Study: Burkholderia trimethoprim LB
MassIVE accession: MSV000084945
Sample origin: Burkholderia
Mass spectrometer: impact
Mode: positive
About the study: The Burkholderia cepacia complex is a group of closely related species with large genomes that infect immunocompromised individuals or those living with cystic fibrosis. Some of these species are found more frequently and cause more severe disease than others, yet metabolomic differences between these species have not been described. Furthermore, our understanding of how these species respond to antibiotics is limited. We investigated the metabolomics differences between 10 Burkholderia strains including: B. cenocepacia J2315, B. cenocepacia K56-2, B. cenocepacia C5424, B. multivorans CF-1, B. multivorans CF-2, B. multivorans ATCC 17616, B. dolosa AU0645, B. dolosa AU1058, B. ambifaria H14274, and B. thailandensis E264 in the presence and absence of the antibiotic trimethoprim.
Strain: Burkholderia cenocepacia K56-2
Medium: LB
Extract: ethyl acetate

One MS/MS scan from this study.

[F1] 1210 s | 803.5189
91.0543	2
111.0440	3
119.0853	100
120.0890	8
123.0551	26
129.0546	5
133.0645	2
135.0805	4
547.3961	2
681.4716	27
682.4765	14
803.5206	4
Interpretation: Low-mass fragments fit 129.0546 C6H9O3+, 123.0551 C6H7N2O+, 119.0853 C9H11+.
